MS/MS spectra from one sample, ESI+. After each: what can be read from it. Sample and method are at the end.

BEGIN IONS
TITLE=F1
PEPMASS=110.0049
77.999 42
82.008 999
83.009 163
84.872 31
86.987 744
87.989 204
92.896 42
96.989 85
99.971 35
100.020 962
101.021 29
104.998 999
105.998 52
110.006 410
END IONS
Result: Ion formula probably C5H4NS+. This ion alone may not settle the call. Much of the strong signal is not assigned to this ion. Retention time: 12 s.

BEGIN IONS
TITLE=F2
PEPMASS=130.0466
83.043 20
83.968 13
84.016 24
84.040 500 C2H7NNaO+ (CH2O2 lost)
84.076 45
85.043 17
86.086 20
102.052 15
112.089 22
119.042 15
128.019 19
130.046 999 C3H9NNaO3+ (precursor)
END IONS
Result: Ion formula C3H9NNaO3+; adduct and structure open. This scan alone may not settle the call. Retention time: 16 s.

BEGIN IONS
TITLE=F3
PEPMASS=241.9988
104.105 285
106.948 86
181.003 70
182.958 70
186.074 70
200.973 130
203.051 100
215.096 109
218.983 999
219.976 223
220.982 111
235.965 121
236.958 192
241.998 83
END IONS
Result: Reads as inorganic or metal-containing ion. This scan alone may not settle the call. Retention time: 13 s.

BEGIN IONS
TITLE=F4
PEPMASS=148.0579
84.039 411
86.058 37
87.038 42
88.032 47
97.028 37
101.069 34
102.050 352
105.030 160
111.994 35
117.027 41
119.036 35
130.046 999 C3H9NNaO3+ (H2O lost)
135.033 31
148.058 897 C3H11NNaO4+ (precursor)
END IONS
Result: Ion formula probably C3H11NNaO4+. This ion alone may not settle the call. Retention time: 17 s.

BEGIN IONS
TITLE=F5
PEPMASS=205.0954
118.061 38
144.078 58
146.059 136 C9H8NO+ (C2H5NO lost)
147.059 34
154.039 21
159.093 33
160.989 19
162.075 19
162.117 20
170.068 26
186.054 22
188.069 999 C11H10NO2+ (NH3 lost)
189.075 115
205.096 137 C11H13N2O2+ (precursor)
END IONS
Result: [M+H]+ of C11H12N2O2, probably Tryptophan, NC(Cc1c[nH]c2ccccc12)C(=O)O. This scan alone may not settle the call. Retention time: 76 s.
Structure candidates for C11H12N2O2 [M+H]+, most likely first: Tryptophan, NC(Cc1c[nH]c2ccccc12)C(=O)O, p=0.72; something else, p=0.28

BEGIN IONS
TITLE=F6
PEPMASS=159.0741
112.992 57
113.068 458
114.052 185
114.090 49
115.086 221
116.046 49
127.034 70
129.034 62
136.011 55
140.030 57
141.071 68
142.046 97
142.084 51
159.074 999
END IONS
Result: Neutral losses: NH3 to 142.046, CH3NO to 114.052, CH2O2 to 113.068. Small ions: 115.086 C5H11N2O+. Formula: undetermined. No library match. Retention time: 15 s.

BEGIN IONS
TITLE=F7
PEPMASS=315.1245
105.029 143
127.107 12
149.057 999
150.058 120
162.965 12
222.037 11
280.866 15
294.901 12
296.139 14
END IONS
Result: Ion formula probably C18H19O5+. This scan alone may not settle the call. Much of the strong signal is not assigned to this ion. Retention time: 6 s.

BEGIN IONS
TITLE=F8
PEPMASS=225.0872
126.052 100
136.072 74
149.072 87 C8H9N2O+ (C2H4O3 lost)
150.053 77 C8H8NO2+ (C2H5NO2 lost)
167.034 87 C8H7O4+ (C2H6N2 lost)
167.068 100
179.091 77
203.978 72
207.075 999 C10H11N2O3+ (H2O lost)
207.132 64
208.077 115
209.088 192
209.120 61
225.087 531 C10H13N2O4+ (precursor)
END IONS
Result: Ion formula probably C10H13N2O4+. Retention time: 29 s.

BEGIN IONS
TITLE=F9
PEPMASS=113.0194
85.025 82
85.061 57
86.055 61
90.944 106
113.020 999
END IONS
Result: Reads as inorganic or metal-containing ion. This scan alone may not settle the call. Retention time: 27 s.

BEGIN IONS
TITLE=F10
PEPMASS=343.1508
105.029 290
106.034 91
157.066 68 C11H9O+
163.074 999 C10H11O2+
164.076 94
183.096 114
195.062 38
206.969 40
227.023 49
245.069 45
283.027 44
283.076 42
313.195 37
341.143 37
END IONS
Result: [M+H]+ of C20H22O5; best candidate, uncertain: Di(propylene glycol) dibenzoate, CC(COCC(C)OC(=O)c1ccccc1)OC(=O)c1ccccc1. Class: Benzene and substituted derivatives. This scan alone may not settle the call. Retention time: 84 s.
Structure candidates for C20H22O5 [M+H]+, most likely first: Di(propylene glycol) dibenzoate, CC(COCC(C)OC(=O)c1ccccc1)OC(=O)c1ccccc1, p=0.53; 2-(2-benzoyloxypropoxy)propyl benzoate, CC(COC(=O)c1ccccc1)OCC(C)OC(=O)c1ccccc1, p=0.18; 3-(3-benzoyloxypropoxy)propyl benzoate, O=C(OCCCOCCCOC(=O)c1ccccc1)c1ccccc1, p=0.06; 2-(1-benzoyloxypropan-2-yloxy)propyl benzoate, CC(COC(=O)c1ccccc1)OC(C)COC(=O)c1ccccc1, p=0.06; something else, p=0.17

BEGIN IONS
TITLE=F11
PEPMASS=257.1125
121.039 106 C6H5N2O+
163.073 317 C10H11O2+ (CH6N2O3 lost)
170.071 91
175.029 86
178.081 163
193.050 151 C10H9O4+ (CH8N2O lost)
207.076 308 C10H11N2O3+ (CH6O2 lost)
209.052 86
224.088 174
235.061 86
239.102 808 C11H15N2O4+ (H2O lost)
239.918 86
240.120 126
257.115 999 C11H17N2O5+ (precursor)
END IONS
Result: Ion formula probably C11H17N2O5+. This scan alone may not settle the call. Retention time: 26 s.
Structure candidates for C11H16N2O5 [M+H]+, most likely first: 1-(beta-Ribofuranosyl)-1,4-dihydronicotinamide, NC(=O)C1=CN(C2OC(CO)C(O)C2O)C=CC1, p=0.31; Cc1cn(C2OC(CO)C(O)C2O)c(=O)nc1C, p=0.03; something else, p=0.66

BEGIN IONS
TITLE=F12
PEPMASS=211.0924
87.037 53
97.987 51
105.029 511
120.003 69
123.040 90 C5H8NaO2+ (C4H8O2 lost)
126.053 49
132.040 49
149.057 999 C7H10NaO2+ (C2H6O2 lost)
150.064 141
169.989 53
175.036 58
192.067 58
193.058 51
209.084 49
END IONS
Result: Ion formula probably C9H16NaO4+. This scan alone may not settle the call. Retention time: 28 s.

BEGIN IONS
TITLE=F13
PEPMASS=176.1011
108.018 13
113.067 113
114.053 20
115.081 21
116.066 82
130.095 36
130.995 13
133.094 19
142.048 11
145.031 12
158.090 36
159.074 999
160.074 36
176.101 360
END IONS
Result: Ion formula C6H14N3O3+; adduct and structure open. This scan alone may not settle the call. Retention time: 16 s.

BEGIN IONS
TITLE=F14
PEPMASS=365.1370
167.099 18
173.056 21 C9H10NaO2+
181.084 21
203.029 16 C9H8NaO4+
206.128 19
229.046 21
231.094 24
233.076 113 C11H14NaO4+
243.099 27
288.994 21
318.145 20
333.679 23
346.108 19
365.136 999 C20H22NaO5+ (precursor)
END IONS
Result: Tentatively Di(propylene glycol) dibenzoate, CC(COCC(C)OC(=O)c1ccccc1)OC(=O)c1ccccc1 or a related isomer (C20H22O5, [M+Na]+). This ion alone may not settle the call. Retention time: 63 s.

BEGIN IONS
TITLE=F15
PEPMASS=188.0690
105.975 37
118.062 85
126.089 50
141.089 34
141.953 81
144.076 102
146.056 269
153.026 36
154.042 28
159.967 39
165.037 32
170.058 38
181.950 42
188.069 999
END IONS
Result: Ion formula C11H10NO2+; adduct and structure open. This scan alone may not settle the call. Retention time: 76 s.

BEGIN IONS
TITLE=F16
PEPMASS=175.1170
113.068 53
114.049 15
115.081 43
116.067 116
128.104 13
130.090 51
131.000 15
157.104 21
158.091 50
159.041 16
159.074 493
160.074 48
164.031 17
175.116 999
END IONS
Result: Ion formula C6H15N4O2+; adduct and structure open. Retention time: 15 s.

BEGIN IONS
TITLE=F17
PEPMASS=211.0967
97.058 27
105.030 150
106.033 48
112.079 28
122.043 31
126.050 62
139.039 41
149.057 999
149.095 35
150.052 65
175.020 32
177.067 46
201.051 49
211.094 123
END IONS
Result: Ion formula C11H15O4+; adduct and structure open. This scan alone may not settle the call. Much of the strong signal is not assigned to this ion. Retention time: 29 s.

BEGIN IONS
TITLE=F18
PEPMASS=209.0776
97.060 56
105.001 56
105.029 245 C5H6NaO+
129.099 63
149.058 999
151.110 54
162.969 56
167.068 54 C7H12NaO3+ (C2H2O lost)
175.116 56
177.041 54
181.960 54
191.144 56
196.068 65
209.077 431 C9H14NaO4+ (precursor)
END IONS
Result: Ion formula probably C9H14NaO4+. Retention time: 69 s.

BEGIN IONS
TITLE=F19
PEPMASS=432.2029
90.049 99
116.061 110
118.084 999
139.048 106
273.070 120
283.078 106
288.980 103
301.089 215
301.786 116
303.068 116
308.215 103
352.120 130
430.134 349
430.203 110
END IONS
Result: Ion formula probably C23H30NO7+. This scan alone may not settle the call. Retention time: 20 s.

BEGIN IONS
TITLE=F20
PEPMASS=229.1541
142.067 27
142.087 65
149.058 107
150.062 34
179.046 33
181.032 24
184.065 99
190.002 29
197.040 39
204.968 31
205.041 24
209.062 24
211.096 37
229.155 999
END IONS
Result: Ion formula probably C11H21N2O3+. This ion alone may not settle the call. Retention time: 28 s.

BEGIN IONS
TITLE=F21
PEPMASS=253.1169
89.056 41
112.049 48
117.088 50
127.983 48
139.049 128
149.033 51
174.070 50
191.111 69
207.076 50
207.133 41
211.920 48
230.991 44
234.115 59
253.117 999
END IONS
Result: Ion formula probably C12H17N2O4+. This scan alone may not settle the call. Retention time: 44 s.

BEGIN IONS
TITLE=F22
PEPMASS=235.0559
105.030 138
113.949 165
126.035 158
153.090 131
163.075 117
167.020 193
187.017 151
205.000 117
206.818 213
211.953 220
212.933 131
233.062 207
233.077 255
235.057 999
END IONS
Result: Ion formula C10H12NaO5+; adduct and structure open. This ion alone may not settle the call. Retention time: 72 s.

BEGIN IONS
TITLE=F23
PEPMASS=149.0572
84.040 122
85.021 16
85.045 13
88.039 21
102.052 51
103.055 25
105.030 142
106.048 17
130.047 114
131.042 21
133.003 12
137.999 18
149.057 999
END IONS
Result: Formula: undetermined. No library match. Retention time: 18 s.

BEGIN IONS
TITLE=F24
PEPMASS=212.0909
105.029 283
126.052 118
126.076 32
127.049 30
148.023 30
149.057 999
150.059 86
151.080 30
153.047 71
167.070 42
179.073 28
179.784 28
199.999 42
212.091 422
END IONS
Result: Ion C10H14NO4+, likely [M+NH4]+ of C10H10O4; structure open. Much of the strong signal is not assigned to this ion. Retention time: 32 s.

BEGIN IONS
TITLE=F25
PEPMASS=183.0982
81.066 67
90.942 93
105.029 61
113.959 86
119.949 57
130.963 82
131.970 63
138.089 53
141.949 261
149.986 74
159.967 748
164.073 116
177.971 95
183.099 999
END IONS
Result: Reads as inorganic or metal-containing ion. This scan alone may not settle the call. Retention time: 83 s.

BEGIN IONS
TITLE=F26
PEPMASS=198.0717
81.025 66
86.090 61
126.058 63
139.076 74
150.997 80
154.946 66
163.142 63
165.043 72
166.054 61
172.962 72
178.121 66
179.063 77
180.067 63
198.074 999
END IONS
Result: Ion formula probably C7H13NNaO4+. This scan alone may not settle the call. Retention time: 28 s.

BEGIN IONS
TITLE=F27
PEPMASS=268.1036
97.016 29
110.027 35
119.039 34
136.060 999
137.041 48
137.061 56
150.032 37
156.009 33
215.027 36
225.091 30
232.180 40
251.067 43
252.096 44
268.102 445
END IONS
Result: Ion C10H14N5O4+, likely [M+H]+ of C10H13N5O4; structure open. This scan alone may not settle the call. Retention time: 23 s.
Structure candidates for C10H13N5O4 [M+H]+, most likely first: Adenosine, Nc1ncnc2c1ncn2C1OC(CO)C(O)C1O, p=0.20; 2-(6-aminopurin-9-yl)-5-(hydroxymethyl)oxolane-2,4-diol, Nc1ncnc2c1ncn2C1(O)CC(O)C(CO)O1, p=0.03; something else, p=0.77

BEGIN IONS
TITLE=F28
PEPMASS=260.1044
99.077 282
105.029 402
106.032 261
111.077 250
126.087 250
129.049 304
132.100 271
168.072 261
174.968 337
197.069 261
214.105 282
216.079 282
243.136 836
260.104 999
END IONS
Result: Ion formula probably C13H14N3O3+. This scan alone may not settle the call. Retention time: 58 s.

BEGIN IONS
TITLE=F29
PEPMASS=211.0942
105.028 107
106.032 84
112.034 44
137.031 49
141.041 49
142.127 42
149.009 45
149.057 999 C9H9O2+ (C2H6O2 lost)
150.061 159
181.991 42
191.768 50
195.114 58
202.058 45
211.092 247
END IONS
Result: [M+H]+ of C11H14O4; best candidate, uncertain: 2-(2-Hydroxyethoxy)ethyl benzoate, O=C(OCCOCCO)c1ccccc1. Class: Benzene and substituted derivatives. This scan alone may not settle the call. Retention time: 56 s.
Structure candidates for C11H14O4 [M+H]+, most likely first: 2-(2-Hydroxyethoxy)ethyl benzoate, O=C(OCCOCCO)c1ccccc1, p=0.64; something else, p=0.36

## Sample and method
Species: Homo sapiens
Mass spectrometer: maXis
Clinical group: healthy
Material: skin
Study: DrugMetabolism
